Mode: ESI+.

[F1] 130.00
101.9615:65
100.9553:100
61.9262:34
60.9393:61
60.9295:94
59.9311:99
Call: Reads as inorganic or metal-containing ion. RT = 12.5 min

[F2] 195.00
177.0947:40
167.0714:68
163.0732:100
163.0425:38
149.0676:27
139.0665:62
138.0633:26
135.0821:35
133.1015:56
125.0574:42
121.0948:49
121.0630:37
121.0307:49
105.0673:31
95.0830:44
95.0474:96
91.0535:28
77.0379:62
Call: Not annotated. RT = 12.5 min

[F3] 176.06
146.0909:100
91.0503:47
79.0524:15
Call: Reads as inorganic or metal-containing ion. A better scan would help confirm this. RT = 12.5 min

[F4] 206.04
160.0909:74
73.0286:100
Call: Reads as inorganic or metal-containing ion. A better scan would help confirm this. RT = 12.5 min

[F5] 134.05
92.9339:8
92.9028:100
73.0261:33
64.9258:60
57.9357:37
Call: Reads as inorganic or metal-containing ion. A better scan would help confirm this. RT = 12.5 min

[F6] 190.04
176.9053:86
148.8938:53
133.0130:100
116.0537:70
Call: Reads as inorganic or metal-containing ion. A better scan would help confirm this. RT = 12.5 min

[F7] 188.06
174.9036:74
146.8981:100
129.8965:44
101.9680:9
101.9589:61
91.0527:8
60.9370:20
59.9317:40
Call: Reads as inorganic or metal-containing ion. RT = 12.5 min

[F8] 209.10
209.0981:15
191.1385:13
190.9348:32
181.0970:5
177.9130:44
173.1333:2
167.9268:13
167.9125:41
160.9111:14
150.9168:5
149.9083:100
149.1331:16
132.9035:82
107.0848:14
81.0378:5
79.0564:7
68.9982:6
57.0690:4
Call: Reads as inorganic or metal-containing ion. RT = 12.5 min

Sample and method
Species: Mus musculus
MS platform: ABI Sciex 5600 TripleTOF
Study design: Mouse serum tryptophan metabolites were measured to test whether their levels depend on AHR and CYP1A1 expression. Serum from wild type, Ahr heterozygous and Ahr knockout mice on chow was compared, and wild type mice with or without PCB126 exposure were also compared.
Sample metadata: genotype: wild type; treatment: none (chow diet); material: serum; chromatography: Reversed phase; ACQUITY UPLC BEH C18 (100 x 2.1mm,1.7um)
Project: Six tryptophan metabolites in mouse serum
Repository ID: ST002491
